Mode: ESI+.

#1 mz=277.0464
(88.022 | 100) <C3H6NS+ loss of C10H7NOS>
(97.065 | 12) <C6H9O+ loss of C7H4N2S2>
(115.076 | 17)
(125.060 | 5)
(277.046 | 8) <C13H13N2OS2+ (precursor)>
Assignment: Tentative composition C13H13N2OS2+. Another ion of the same compound would help confirm this. (p = 0.74). tR 8.8 min.

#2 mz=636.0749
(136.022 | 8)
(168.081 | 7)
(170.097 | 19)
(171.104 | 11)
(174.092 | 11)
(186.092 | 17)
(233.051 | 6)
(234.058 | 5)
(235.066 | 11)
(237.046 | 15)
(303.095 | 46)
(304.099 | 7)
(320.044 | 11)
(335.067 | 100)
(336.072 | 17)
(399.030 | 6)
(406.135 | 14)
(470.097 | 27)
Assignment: Low-mass fragments fit 174.092 C11H12NO+. tR 14.7 min.

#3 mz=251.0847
(170.097 | 3)
(171.091 | 3)
(171.104 | 4)
(236.062 | 76) <C11H12N2O2S+•>
(237.062 | 10)
(251.085 | 100) <C12H15N2O2S+ (precursor)>
Assignment: [M+H]+ of C12H14N2O2S, probably Dansylamide, CN(C)c1cccc2c(S(N)(=O)=O)cccc12. Class: Naphthalenes. (p = 0.78). tR 14.6 min.
Ranked candidates for C12H14N2O2S [M+H]+: Dansylamide, CN(C)c1cccc2c(S(N)(=O)=O)cccc12, p=0.78; none of these, p=0.22

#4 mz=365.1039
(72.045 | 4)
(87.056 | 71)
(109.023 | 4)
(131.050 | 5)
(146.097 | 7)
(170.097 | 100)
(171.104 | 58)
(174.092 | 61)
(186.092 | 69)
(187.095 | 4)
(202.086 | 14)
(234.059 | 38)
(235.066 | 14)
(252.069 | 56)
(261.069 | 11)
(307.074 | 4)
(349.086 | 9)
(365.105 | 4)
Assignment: Low-mass fragments fit 146.097 C10H12N+, 87.056 C3H7N2O+. Ranked ion formulas (unconfirmed): C14H17N6O4S+ (score 0.10, explains 96%). tR 8.9 min.

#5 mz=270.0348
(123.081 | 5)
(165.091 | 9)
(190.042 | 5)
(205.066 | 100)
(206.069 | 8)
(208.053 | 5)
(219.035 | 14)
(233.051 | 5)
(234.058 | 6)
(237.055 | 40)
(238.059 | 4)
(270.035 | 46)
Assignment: Likely metal adduct ion. (p = 0.64). tR 9.8 min.

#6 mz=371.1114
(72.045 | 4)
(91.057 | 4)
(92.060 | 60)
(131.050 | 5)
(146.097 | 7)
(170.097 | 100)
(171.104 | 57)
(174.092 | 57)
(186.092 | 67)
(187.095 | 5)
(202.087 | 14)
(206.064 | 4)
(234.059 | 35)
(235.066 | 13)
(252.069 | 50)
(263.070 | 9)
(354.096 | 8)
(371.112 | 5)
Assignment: Low-mass fragments fit 146.097 C10H12N+. tR 9.0 min.

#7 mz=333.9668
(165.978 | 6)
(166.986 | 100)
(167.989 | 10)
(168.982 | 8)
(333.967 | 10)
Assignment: Likely inorganic or metal-containing ion. (p = 0.80). tR 15.0 min.

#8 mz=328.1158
(157.089 | 83) <C11H11N+•>
(158.092 | 16)
(170.097 | 43)
(171.103 | 21)
(172.076 | 100) <C11H10NO+ loss of C5H9NaO4>
(172.107 | 8)
(173.079 | 22)
(174.092 | 18) <C11H12NO+ loss of C5H7NaO4>
(175.095 | 5)
(186.092 | 10) <C12H12NO+ loss of C4H7NaO4>
(187.095 | 8)
(202.087 | 4) <C12H12NO2+ loss of C4H7NaO3>
(234.059 | 7)
(252.067 | 3)
(280.105 | 8)
(312.090 | 32)
(313.093 | 9)
(328.117 | 29) <C16H19NNaO5+ (precursor)>
Assignment: Tentative composition C16H19NNaO5+. (p = 0.58). tR 13.7 min.

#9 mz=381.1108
(72.045 | 4)
(84.045 | 9) <C4H6NO+>
(102.055 | 6) <C4H8NO2+>
(130.050 | 7) <C5H8NO3+>
(131.049 | 5) <C9H7O+>
(146.097 | 7) <C10H12N+>
(157.089 | 18) <C11H11N+•>
(170.097 | 100)
(171.104 | 33)
(172.076 | 21) <C11H10NO+>
(172.107 | 5)
(174.092 | 54) <C11H12NO+>
(175.096 | 4)
(186.092 | 48) <C12H12NO+ loss of C5H9NO5S>
(187.095 | 8)
(202.086 | 15) <C12H12NO2+ loss of C5H9NO4S>
(234.059 | 18) <C12H12NO2S+ loss of C5H9NO4>
(252.069 | 26)
Assignment: [M+H]+ of C17H20N2O6S; best candidate, uncertain: CN(C)c1cccc2c(S(=O)(=O)NC(CCC(=O)O)C(=O)O)cccc12. Class: Carboxylic acids and derivatives. (p = 0.56). tR 10.7 min.
Ranked candidates for C17H20N2O6S [M+H]+: CN(C)c1cccc2c(S(=O)(=O)NC(CCC(=O)O)C(=O)O)cccc12, p=0.56; none of these, p=0.44

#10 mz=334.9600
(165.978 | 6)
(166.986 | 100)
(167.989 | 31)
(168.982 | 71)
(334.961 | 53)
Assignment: Likely inorganic or metal-containing ion. (p = 0.80). tR 15.1 min.

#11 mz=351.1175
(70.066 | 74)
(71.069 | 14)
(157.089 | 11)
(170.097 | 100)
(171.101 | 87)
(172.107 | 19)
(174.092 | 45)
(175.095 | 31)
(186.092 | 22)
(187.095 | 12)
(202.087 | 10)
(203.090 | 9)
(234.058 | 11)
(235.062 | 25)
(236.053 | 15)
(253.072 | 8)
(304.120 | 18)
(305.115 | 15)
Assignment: Low-mass fragments fit 174.092 C11H12NO+, 70.066 C4H8N+. Commonly read as 70.066 (proline immonium), though other structures fit. tR 16.9 min.

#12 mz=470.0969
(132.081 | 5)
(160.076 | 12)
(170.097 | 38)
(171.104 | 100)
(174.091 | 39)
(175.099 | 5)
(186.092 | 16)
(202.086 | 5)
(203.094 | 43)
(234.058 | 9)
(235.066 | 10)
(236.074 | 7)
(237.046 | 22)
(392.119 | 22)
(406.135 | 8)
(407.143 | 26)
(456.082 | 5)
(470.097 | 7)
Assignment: Likely calcium adduct ion: CaC15H27N2O10Cl+. (p = 0.55). tR 14.6 min.

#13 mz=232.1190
(57.071 | 42) <C4H9+ loss of C7H13NS2>
(59.991 | 22) <CH2NS+ loss of C10H20S>
(116.053 | 100) <C5H10NS+ loss of C6H12S>
(172.116 | 85) <C9H18NS+ loss of C2H4S>
(173.119 | 6)
(232.119 | 13) <C11H22NS2+ (precursor)>
Assignment: Tentative composition C11H22NS2+. (p = 0.64). tR 12.2 min.
Ranked candidates for C11H21NS2 [M+H]+: ethenyl N,N-dibutylcarbamodithioate, C=CSC(=S)N(CCCC)CCCC, p=0.21; none of these, p=0.79

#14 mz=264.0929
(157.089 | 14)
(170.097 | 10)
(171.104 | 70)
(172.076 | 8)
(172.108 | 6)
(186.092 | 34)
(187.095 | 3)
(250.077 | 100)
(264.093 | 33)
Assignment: No confident match or formula. tR 16.3 min.

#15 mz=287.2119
(100.113 | 28) <C6H14N+ loss of C12H13NO>
(130.159 | 4)
(142.159 | 100) <C9H20N+ loss of C9H7NO>
(143.163 | 5)
(287.212 | 51) <C18H27N2O+ (precursor)>
Assignment: [M+H]+ of C18H26N2O; best candidate, uncertain: 2-(dibutylamino)-1-(1H-indol-3-yl)ethanone, CCCCN(CCCC)CC(=O)c1c[nH]c2ccccc12. Class: Indoles and derivatives. (p = 0.67). tR 15.5 min.
Ranked candidates for C18H26N2O [M+H]+: 2-(dibutylamino)-1-(1H-indol-3-yl)ethanone, CCCCN(CCCC)CC(=O)c1c[nH]c2ccccc12, p=0.67; 2-[bis(2-methylpropyl)amino]-1-(1H-indol-3-yl)ethanone, CC(C)CN(CC(=O)c1c[nH]c2ccccc12)CC(C)C, p=0.07; none of these, p=0.26

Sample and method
Source given for the study: environmental samples
Study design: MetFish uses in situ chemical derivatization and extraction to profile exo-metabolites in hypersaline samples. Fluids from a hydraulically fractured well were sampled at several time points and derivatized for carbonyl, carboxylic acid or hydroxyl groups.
Method: amino acid targeted analysis
Material: fracking fluid
Data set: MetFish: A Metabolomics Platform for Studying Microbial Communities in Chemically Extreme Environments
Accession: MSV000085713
